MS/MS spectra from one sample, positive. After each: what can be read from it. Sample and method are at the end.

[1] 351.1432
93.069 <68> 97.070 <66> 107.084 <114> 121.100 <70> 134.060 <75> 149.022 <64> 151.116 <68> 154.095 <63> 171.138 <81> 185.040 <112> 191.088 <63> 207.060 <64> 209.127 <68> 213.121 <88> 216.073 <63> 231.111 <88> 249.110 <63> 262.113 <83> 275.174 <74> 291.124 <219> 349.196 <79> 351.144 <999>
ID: Small ions: 171.138 C10H19O2+. Eluted at 187 s.

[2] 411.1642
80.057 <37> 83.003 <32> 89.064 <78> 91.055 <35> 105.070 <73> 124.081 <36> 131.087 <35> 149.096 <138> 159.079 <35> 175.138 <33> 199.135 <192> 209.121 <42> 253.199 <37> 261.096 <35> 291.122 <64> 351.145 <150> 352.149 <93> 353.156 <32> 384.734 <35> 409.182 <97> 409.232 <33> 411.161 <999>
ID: Ion formula probably C18H28NaO9+. This scan alone may not settle the call. Eluted at 188 s.

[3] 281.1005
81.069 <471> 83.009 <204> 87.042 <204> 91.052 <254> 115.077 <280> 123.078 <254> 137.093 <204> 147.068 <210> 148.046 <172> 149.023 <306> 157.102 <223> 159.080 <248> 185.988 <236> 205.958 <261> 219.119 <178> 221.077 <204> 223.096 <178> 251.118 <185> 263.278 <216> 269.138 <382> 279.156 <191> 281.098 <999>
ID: Ion formula probably C12H18NaO6+. This scan alone may not settle the call. Eluted at 188 s.

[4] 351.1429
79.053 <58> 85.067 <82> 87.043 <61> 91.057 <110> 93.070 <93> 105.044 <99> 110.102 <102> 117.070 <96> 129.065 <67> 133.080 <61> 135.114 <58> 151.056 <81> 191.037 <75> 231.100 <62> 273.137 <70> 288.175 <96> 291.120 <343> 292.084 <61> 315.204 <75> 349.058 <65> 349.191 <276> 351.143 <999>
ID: Ion formula probably C16H24NaO7+. This scan alone may not settle the call. Eluted at 188 s.

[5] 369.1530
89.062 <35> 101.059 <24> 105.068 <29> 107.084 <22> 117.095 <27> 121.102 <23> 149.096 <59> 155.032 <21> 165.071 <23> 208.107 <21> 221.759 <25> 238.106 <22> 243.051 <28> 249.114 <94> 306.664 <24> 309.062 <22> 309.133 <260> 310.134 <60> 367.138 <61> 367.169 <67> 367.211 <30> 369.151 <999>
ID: Ion formula probably C16H26NaO8+. Confidence 0.61. Eluted at 190 s.
Fragment ions: 369.151 precursor; 309.133 C16H21O6+; 243.051 C10H11O7+; 165.071 C13H9+; 155.032 C5H8NaO4+; 149.096 C10H13O+; 121.102 C9H13+

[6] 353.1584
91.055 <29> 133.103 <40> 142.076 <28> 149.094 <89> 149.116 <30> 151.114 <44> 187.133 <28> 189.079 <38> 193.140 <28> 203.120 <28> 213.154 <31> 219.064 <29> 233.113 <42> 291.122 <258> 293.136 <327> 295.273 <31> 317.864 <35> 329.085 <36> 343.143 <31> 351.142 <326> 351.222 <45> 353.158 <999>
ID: Ion formula probably C16H26NaO7+. Eluted at 190 s.

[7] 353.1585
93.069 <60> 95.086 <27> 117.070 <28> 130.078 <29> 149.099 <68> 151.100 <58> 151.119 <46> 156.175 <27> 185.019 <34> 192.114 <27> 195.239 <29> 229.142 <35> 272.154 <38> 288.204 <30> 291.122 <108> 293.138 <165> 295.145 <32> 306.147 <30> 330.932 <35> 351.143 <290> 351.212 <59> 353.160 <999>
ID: Precursor loses C2H4O2 to 293.138. Small ions: 117.070 C9H9+, 95.086 C7H11+. Eluted at 190 s.

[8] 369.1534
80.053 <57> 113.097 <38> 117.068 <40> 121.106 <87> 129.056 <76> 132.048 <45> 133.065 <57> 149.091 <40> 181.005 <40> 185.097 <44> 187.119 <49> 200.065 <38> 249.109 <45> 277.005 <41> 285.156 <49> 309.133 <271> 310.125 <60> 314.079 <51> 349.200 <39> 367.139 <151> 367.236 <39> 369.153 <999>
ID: Ion formula probably C16H26NaO8+. This scan alone may not settle the call. Eluted at 191 s.

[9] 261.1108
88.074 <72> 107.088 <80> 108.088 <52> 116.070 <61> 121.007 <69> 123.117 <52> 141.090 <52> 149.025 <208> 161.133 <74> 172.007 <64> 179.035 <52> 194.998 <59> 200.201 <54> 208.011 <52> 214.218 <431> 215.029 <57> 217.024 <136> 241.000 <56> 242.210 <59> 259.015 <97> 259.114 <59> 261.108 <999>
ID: Small ions: 123.117 C9H15+, 116.070 C5H10NO2+. Eluted at 193 s.

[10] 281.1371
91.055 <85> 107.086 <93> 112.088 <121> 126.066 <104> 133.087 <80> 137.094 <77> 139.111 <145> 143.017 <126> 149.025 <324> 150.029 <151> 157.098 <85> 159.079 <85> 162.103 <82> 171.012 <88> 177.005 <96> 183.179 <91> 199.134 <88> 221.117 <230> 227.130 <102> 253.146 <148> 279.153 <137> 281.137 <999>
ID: Small ions: 126.066 C5H8N3O+, 107.086 C8H11+, 91.055 C7H7+. Often a marker: 91.055 (benzyl or tropylium); isomers are possible. Eluted at 194 s.

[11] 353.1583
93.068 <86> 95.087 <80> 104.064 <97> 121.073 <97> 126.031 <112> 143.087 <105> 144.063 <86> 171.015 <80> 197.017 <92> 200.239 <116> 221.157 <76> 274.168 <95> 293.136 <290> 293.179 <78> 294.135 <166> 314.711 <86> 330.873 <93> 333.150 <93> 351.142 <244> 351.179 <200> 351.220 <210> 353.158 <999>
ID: Composition C16H26NaO7+; not identified further. This scan alone may not settle the call. Eluted at 195 s.

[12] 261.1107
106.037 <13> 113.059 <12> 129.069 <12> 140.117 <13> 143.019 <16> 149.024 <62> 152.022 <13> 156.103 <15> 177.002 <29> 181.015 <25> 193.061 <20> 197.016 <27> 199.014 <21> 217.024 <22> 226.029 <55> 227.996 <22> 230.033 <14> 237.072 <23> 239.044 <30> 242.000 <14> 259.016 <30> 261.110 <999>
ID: Ion formula probably C13H18NaO4+. This scan alone may not settle the call. Eluted at 195 s.

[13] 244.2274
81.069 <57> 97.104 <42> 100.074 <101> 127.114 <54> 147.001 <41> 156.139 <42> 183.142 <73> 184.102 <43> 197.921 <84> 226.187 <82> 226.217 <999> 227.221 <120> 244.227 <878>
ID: Ion C14H30NO2+, likely [M+H]+ of C14H29NO2; structure open. Confidence 0.79. Eluted at 196 s.
Fragment ions: 244.227 precursor; 226.217 C14H28NO+; 156.139 C9H18NO+

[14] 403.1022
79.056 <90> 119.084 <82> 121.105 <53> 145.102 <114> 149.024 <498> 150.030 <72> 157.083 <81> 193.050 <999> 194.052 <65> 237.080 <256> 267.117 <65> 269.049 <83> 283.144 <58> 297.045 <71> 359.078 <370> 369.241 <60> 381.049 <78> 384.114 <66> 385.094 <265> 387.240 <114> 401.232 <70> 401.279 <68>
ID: Ion formula probably C20H19O9+. Confidence 0.68. Eluted at 196 s.
Fragment ions: 385.094 C20H17O8+; 359.078 C18H15O8+; 193.050 C10H9O4+; 149.024 C8H5O3+; 145.102 C11H13+
Candidates for C20H18O9 [M+H]+, with the chance of each: O=C(O)c1ccccc1C(=O)OCCOCCOC(=O)c1ccccc1C(=O)O, p=0.21; O=C(O)c1ccc(C(=O)OCCOC(=O)c2ccc(C(=O)OCCO)cc2)cc1, p=0.14; O=C(O)c1cccc(C(=O)OCCOCCOC(=O)c2ccccc2C(=O)O)c1, p=0.03; something else, p=0.62

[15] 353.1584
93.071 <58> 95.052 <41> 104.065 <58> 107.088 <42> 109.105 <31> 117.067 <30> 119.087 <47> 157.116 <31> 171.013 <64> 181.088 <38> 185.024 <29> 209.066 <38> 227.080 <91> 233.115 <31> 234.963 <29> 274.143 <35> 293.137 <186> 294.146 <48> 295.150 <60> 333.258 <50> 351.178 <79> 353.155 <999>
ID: Ion formula probably C16H26NaO7+. Eluted at 196 s.

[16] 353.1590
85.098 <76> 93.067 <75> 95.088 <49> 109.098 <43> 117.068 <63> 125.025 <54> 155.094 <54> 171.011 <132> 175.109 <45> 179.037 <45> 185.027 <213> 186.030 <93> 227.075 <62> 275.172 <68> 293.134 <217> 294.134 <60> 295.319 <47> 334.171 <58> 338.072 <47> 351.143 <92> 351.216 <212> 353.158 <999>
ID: Composition C16H26NaO7+; not identified further. This scan alone may not settle the call. Eluted at 197 s.

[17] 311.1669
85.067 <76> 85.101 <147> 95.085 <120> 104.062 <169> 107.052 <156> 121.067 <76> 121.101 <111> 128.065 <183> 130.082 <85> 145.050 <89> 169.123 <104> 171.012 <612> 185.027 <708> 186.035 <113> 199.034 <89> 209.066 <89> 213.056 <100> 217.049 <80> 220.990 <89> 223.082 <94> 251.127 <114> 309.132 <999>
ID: Small ions: 169.123 C10H17O2+, 121.101 C9H13+, 85.101 C6H13+. Eluted at 197 s.

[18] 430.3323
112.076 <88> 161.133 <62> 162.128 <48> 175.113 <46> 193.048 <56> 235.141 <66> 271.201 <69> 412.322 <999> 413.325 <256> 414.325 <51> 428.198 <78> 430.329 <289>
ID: Composition C27H44NO3+; not identified further. This scan alone may not settle the call. Confidence 0.94. Eluted at 197 s.
Fragment ions: 430.329 precursor; 412.322 C27H42NO2+; 175.113 C12H15O+; 162.128 C11H16N+; 161.133 C12H17+; 112.076 C6H10NO+

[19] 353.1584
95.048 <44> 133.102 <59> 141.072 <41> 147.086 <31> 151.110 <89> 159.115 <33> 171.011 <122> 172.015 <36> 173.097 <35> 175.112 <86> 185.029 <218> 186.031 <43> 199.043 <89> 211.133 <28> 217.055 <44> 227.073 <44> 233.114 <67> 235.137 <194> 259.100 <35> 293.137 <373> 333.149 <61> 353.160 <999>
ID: Precursor loses C2H4O2 to 293.137. Small ions: 133.102 C10H13+. Eluted at 198 s.

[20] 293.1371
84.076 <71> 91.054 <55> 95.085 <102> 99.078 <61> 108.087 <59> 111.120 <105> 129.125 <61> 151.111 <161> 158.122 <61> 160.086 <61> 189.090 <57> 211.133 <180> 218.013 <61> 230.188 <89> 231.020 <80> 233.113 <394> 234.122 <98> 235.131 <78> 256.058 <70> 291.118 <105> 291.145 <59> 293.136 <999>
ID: Ion formula probably C14H22NaO5+. Eluted at 198 s.

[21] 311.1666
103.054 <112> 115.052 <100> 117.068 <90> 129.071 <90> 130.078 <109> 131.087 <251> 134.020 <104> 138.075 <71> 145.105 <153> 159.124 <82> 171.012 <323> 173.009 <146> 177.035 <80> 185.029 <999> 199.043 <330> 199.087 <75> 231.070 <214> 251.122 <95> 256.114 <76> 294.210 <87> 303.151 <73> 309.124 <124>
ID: Small ions: 103.054 C8H7+. Eluted at 198 s.

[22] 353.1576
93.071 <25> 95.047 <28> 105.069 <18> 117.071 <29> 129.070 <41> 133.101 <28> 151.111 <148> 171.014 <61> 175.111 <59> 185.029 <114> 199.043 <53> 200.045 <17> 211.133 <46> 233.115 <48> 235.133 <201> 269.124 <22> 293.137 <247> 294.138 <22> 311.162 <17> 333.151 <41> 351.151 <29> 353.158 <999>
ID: Ion formula probably C16H26NaO7+. Confidence 0.88. Eluted at 199 s.
Fragment ions: 353.158 precursor; 293.137 C14H22NaO5+; 235.133 C14H19O3+; 233.115 C12H18NaO3+; 211.133 C12H19O3+; 151.111 C10H15O+; 133.101 C10H13+; 129.070 C10H9+; 95.047 C4H8NaO+; 93.071 C7H9+

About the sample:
Species: Homo sapiens
Instrument: maXis
Run details: method: RP C18 LC-MS/MS positive, maXis qTOF; extract: 90% ethanol; material: feces (swab extract)
Project: AMG 500 antibiotics 09222016
